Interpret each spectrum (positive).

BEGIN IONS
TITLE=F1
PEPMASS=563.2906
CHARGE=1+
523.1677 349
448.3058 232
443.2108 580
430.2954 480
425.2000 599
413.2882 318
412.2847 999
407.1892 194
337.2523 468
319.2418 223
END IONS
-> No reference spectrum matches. No confident formula. Eluted at 3.4 min.

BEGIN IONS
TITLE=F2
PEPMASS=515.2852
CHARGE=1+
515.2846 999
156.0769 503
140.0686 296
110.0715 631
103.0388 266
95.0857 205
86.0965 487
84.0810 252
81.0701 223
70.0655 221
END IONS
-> Best ion formula, uncertain: C26H44NO7S+. The selected precursor is its M+1 isotope peak. Estimated probability 0.73. Eluted at 3.4 min.

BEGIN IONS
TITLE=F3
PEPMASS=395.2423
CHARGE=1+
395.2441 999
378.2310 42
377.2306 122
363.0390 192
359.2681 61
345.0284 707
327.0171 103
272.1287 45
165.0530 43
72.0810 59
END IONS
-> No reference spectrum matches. No confident formula. Mass differences fit H2O to 377.2306. Low-mass fragments fit 72.0810 C4H10N+. Eluted at 3.5 min.

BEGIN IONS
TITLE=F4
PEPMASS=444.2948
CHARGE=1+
444.2960 999 C23H42NO7+ precursor
253.1068 118
223.1695 92 C14H23O2+
150.0584 144
133.0317 96
99.0805 128 C6H11O+
95.0856 131 C7H11+
85.0286 402 C4H5O2+
81.0700 103 C6H9+
60.0812 155 C3H10N+
END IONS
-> C23H42NO7+; most likely C23H41NO7 as [M+H]+. No structure assigned. Class: Fatty Acyls. Estimated probability 0.78. Eluted at 3.3 min.

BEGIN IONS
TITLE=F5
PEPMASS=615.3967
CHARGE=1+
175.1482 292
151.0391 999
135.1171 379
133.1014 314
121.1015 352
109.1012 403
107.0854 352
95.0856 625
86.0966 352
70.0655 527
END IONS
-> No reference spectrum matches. No confident formula. Low-mass fragments fit 135.1171 C10H15+, 133.1014 C10H13+, 109.1012 C8H13+, 107.0854 C8H11+, 95.0856 C7H11+, 86.0966 C5H12N+, 70.0655 C4H8N+. Eluted at 3.4 min.

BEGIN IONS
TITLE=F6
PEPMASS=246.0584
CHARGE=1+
246.0584 999 C13H12NO2S+ precursor
229.0516 120
228.0479 742 C13H10NOS+ (H2O lost)
212.0709 200 C13H10NO2+ (H2S lost)
205.0859 209
204.0481 143 C11H10NOS+ (C2H2O lost)
127.0391 231
124.0870 552
109.0285 246 C6H5O2+ (C7H7NS lost)
81.0337 211 C5H5O+ (C8H7NOS lost)
END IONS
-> C13H12NO2S+; most likely C13H11NO2S as [M+H]+. No structure assigned. Estimated probability 0.80. Eluted at 3.3 min.

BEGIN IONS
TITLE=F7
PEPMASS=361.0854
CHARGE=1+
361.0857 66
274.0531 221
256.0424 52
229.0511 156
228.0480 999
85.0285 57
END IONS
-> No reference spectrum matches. Candidate ion formulas, none certain: C17H17N2O5S+, score 0.61. Top candidate: [M+H]+ of C17H16N2O5S. Assuming C17H17N2O5S+: peaks explained: 274.0531 C14H12NO3S+, 256.0424 C14H10NO2S+, 228.0480 C13H10NOS+, 85.0285 C4H5O2+. Eluted at 3.5 min.

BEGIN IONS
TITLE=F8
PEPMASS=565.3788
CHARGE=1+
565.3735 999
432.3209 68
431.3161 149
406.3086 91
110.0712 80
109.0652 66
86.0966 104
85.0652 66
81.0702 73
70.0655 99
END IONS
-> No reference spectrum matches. No confident formula. Low-mass fragments fit 109.0652 C7H9O+, 86.0966 C5H12N+, 85.0652 C5H9O+, 81.0702 C6H9+, 70.0655 C4H8N+. Eluted at 3.3 min.

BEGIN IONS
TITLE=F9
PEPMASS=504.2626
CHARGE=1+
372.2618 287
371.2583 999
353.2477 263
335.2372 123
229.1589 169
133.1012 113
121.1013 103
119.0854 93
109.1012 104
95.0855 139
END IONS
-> The ion is C24H42NO8S+. Eluted at 3.5 min.

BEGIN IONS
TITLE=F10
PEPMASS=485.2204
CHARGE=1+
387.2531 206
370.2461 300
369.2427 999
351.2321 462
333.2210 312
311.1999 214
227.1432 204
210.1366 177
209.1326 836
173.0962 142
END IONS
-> C24H37O8S+; most likely C24H36O8S as [M+H]+. No structure assigned. Eluted at 3.4 min.

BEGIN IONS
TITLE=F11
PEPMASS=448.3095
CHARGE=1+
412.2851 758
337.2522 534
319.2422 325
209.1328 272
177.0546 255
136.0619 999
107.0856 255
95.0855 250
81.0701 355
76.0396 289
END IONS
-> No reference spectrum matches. No confident formula. Low-mass fragments fit 107.0856 C8H11+, 95.0855 C7H11+, 81.0701 C6H9+, 76.0396 C2H6NO2+. Eluted at 3.4 min.

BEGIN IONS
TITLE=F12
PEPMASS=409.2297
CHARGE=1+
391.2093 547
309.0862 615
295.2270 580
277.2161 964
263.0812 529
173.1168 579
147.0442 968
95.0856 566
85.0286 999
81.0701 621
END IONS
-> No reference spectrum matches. No confident formula. Low-mass fragments fit 95.0856 C7H11+, 85.0286 C4H5O2+, 81.0701 C6H9+. Eluted at 3.5 min.

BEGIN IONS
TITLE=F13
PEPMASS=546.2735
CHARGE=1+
430.2953 264
413.2877 385
412.2850 999
337.2529 601 C24H33O+
319.2419 321 C24H31+
227.1439 208 C16H19O+
209.1328 271 C16H17+
158.0813 163 C7H12NO3+
85.0285 207 C4H5O2+
76.0396 271 C2H6NO2+
END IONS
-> The ion is C26H44NO9S+. Class: Steroids and steroid derivatives. Estimated probability 0.99. Eluted at 3.4 min.

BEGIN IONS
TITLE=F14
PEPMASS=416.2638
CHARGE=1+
416.2647 999 C21H38NO7+ precursor
295.1394 81
294.1359 416
169.1226 270 C10H17O2+
127.1119 353 C8H15O+
111.0441 110 C6H7O2+
109.1013 99 C8H13+
85.0286 209 C4H5O2+
60.0813 150 C3H10N+
57.0704 329 C4H9+
END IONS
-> Best ion formula, uncertain: C21H38NO7+. Estimated probability 0.50. Eluted at 3.3 min.

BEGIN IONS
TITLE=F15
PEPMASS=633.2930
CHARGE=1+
510.2237 400 C27H32N3O7+ (C7H9NO lost)
478.1973 260 C26H28N3O6+ (C8H13NO2 lost)
460.1867 367 C26H26N3O5+ (C8H15NO3 lost)
371.1600 505 C20H23N2O5+
369.1447 444 C20H21N2O5+
339.1338 999 C19H19N2O4+
338.1243 559 C16H20NO7+
337.1180 894 C19H17N2O4+
297.1229 440 C17H17N2O3+
95.0856 250 C7H11+
END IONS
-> Tentatively C=CC1=C(C)C(Cc2[nH]c(C3c4[nH]c(CC5NC(=O)C(C)=C5CCO)c(C)c4C(=O)C3C(=O)OC)c(CCC(=O)O)c2C)NC1=O (C34H40N4O8, [M+H]+). Estimated probability 0.69. Eluted at 3.4 min.
Possible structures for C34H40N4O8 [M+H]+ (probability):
  C=CC1=C(C)C(Cc2[nH]c(C3c4[nH]c(CC5NC(=O)C(C)=C5CCO)c(C)c4C(=O)C3C(=O)OC)c(CCC(=O)O)c2C)NC1=O, p=69%
  other, p=31%

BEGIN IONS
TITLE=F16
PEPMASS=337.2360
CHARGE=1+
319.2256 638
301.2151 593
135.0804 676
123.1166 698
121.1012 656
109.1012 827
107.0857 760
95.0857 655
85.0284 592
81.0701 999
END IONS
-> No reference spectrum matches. No confident formula. Mass differences fit H2O to 319.2256, 2 H2O to 301.2151. Low-mass fragments fit 123.1166 C9H15+, 109.1012 C8H13+, 107.0857 C8H11+, 95.0857 C7H11+, 85.0284 C4H5O2+, 81.0701 C6H9+. Eluted at 3.5 min.

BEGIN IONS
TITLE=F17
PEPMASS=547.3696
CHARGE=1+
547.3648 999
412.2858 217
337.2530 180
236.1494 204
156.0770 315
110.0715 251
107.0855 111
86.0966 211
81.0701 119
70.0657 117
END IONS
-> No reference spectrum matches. No confident formula. Low-mass fragments fit 107.0855 C8H11+, 86.0966 C5H12N+, 81.0701 C6H9+, 70.0657 C4H8N+. Eluted at 3.4 min.

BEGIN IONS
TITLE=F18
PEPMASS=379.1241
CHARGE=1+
187.0602 283 C8H11O5+ (C7H12O6 lost)
169.0495 93 C8H9O4+
127.0390 797 C6H7O3+
109.0285 999 C6H5O2+
99.0441 102 C5H7O2+
97.0285 266 C5H5O2+
85.0286 108 C4H5O2+
81.0337 270 C5H5O+
69.0338 103 C4H5O+
53.0391 103 C4H5+
END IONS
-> C15H23O11+; most likely C15H22O11 as [M+H]+. No structure assigned. Estimated probability 0.83. Eluted at 3.5 min.

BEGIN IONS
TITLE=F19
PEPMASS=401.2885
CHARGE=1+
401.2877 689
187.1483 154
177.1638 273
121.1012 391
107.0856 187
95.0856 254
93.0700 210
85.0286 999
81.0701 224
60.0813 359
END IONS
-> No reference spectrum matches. No confident formula. Low-mass fragments fit 107.0856 C8H11+, 95.0856 C7H11+, 93.0700 C7H9+, 85.0286 C4H5O2+, 81.0701 C6H9+, 60.0813 C3H10N+. Eluted at 3.3 min.

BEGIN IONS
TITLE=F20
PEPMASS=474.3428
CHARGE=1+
474.3433 913 C25H48NO7+ precursor
145.0497 143 C6H9O4+
144.1020 78 C7H14NO2+
135.1167 76 C10H15+
121.1012 75
113.0961 73 C7H13O+
95.0856 110 C7H11+
85.0285 999 C4H5O2+
81.0701 112 C6H9+
60.0812 228 C3H10N+
END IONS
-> Tentatively the lipid CAR 18:1;O3 (C25H47NO7, [M+H]+). Estimated probability 0.80. Eluted at 3.5 min.

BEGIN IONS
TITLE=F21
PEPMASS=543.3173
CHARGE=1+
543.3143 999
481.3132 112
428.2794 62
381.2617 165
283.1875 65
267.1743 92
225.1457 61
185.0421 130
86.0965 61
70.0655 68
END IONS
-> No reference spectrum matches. Candidate ion formulas, none certain: C29H43N4O6+, score 0.25. Low-mass fragments fit 86.0965 C5H12N+, 70.0655 C4H8N+. Eluted at 3.3 min.

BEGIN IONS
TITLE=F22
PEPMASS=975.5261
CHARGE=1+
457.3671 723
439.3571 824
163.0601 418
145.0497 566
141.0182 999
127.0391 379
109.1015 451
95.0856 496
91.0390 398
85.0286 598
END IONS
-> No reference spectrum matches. No confident formula. Low-mass fragments fit 109.1015 C8H13+, 95.0856 C7H11+, 91.0390 C3H7O3+, 85.0286 C4H5O2+. Eluted at 3.4 min.

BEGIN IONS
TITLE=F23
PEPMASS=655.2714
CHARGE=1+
655.2729 188 C34H40N4NaO8+ precursor
624.2523 132
623.2473 300 C33H36N4NaO7+ (CH4O lost)
483.1751 129
393.1425 196
362.1204 251
361.1161 999
319.1047 112
317.1255 134
311.1361 228
END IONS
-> Tentatively C=CC1=C(C)C(Cc2[nH]c(C3c4[nH]c(CC5NC(=O)C(C)=C5CCO)c(C)c4C(=O)C3C(=O)OC)c(CCC(=O)O)c2C)NC1=O (C34H40N4O8, [M+Na]+). Class: Tetrapyrroles and derivatives. Estimated probability 0.70. Eluted at 3.4 min.
Possible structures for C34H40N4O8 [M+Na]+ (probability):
  C=CC1=C(C)C(Cc2[nH]c(C3c4[nH]c(CC5NC(=O)C(C)=C5CCO)c(C)c4C(=O)C3C(=O)OC)c(CCC(=O)O)c2C)NC1=O, p=70%
  other, p=30%

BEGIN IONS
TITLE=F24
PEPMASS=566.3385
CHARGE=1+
445.2259 267
434.3347 385
433.3315 972
427.2154 336
416.3235 317
415.3209 999
397.3107 796 C24H45O2S+ (C3H7NO7 lost)
253.1939 265 C19H25+
147.1172 260 C11H15+
81.0701 294 C6H9+
END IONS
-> Best ion formula, uncertain: C27H52NO9S+. Class: Steroids and steroid derivatives. Estimated probability 0.81. Eluted at 3.5 min.

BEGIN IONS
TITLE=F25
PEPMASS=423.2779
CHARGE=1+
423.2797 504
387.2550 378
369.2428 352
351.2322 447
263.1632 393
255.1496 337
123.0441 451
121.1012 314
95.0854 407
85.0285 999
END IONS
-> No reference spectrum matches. No confident formula. Low-mass fragments fit 95.0854 C7H11+, 85.0285 C4H5O2+. Eluted at 3.5 min.

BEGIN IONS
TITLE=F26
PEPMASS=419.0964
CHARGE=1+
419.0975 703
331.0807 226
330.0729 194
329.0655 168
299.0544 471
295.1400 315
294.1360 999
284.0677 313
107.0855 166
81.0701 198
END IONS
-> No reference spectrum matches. No confident formula. Low-mass fragments fit 107.0855 C8H11+, 81.0701 C6H9+. Eluted at 3.4 min.

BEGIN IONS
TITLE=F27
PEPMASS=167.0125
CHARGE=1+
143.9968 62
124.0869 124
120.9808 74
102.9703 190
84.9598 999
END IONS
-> Reads as calcium adduct ion (CaC5H7N2O2+). Estimated probability 0.86. Eluted at 3.5 min.

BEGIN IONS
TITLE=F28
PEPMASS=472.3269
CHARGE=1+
472.3271 999 C25H46NO7+ precursor
275.2003 223
159.1170 97 C12H15+
147.1168 91 C11H15+
133.1013 121 C10H13+
121.1012 112
95.0856 136 C7H11+
85.0285 937 C4H5O2+
81.0701 137 C6H9+
60.0813 265 C3H10N+
END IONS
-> C25H46NO7+; most likely C25H45NO7 as [M+H]+. No structure assigned. Class: Fatty Acyls. Estimated probability 0.98. Eluted at 3.5 min.

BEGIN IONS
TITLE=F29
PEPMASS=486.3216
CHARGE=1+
486.3216 999 C29H44NO5+ precursor
370.2454 36
369.2425 101 C24H33O3+ (C5H11NO2 lost)
351.2321 47 C24H31O2+ (C5H13NO3 lost)
333.2213 27
311.2003 28 C21H27O2+ (C8H17NO3 lost)
235.1569 28 C14H21NO2+•
210.1378 32
209.1326 85 C16H17+
183.1169 24 C14H15+
END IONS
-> Best ion formula, uncertain: C29H44NO5+. Estimated probability 0.53. Eluted at 3.5 min.

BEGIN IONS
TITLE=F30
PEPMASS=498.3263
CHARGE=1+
480.3136 109 C27H46NO4S+ (H2O lost)
462.3062 254 C27H44NO3S+ (2 H2O lost)
434.3267 254 C26H44NO4+ (CH4OS lost)
416.3150 221 C26H42NO3+ (CH6O2S lost)
398.3063 329
317.0655 822
108.0478 999 C3H10NOS+
95.0858 109 C7H11+
90.0374 115 C3H8NS+
86.0965 107 C5H12N+
END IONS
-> Best ion formula, uncertain: C27H48NO5S+. Class: Steroids and steroid derivatives. Estimated probability 0.70. Eluted at 3.4 min.

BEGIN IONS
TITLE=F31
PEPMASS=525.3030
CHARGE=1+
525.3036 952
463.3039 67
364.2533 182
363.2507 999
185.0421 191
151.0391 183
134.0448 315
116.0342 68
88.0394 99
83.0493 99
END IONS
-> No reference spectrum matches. No confident formula. Mass differences fit C6H10O5 to 363.2507. Low-mass fragments fit 116.0342 C4H6NO3+, 88.0394 C3H6NO2+. Eluted at 3.5 min.

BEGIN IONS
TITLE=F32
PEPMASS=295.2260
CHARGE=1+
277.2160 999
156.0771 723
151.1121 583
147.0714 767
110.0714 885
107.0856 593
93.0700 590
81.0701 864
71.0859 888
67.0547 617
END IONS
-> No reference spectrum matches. No confident formula. Mass differences fit H2O to 277.2160. Low-mass fragments fit 151.1121 C10H15O+, 107.0856 C8H11+, 93.0700 C7H9+, 81.0701 C6H9+, 71.0859 C5H11+, 67.0547 C5H7+. Eluted at 3.4 min.

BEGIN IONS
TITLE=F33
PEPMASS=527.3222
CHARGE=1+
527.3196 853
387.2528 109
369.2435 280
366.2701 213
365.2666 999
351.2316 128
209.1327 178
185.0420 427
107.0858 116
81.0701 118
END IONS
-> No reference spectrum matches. No confident formula. Low-mass fragments fit 107.0858 C8H11+, 81.0701 C6H9+. Eluted at 3.5 min.

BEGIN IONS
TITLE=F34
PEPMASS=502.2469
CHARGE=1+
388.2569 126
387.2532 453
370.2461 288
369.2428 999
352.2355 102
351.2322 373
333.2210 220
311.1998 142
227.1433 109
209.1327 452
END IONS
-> C24H40NO8S+; most likely C24H36O8S as [M+NH4]+. No structure assigned. Eluted at 3.4 min.

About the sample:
Source: Mus musculus
MS platform: Q Exactive
Preparation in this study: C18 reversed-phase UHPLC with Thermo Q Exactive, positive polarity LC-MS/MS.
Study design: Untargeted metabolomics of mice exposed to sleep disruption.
Treatment: sleep disruption (group not specified)
Method: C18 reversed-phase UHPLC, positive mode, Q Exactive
Strain: C57BL/6N
Project: ONR MouseStudy
Keywords: Sleep disruption
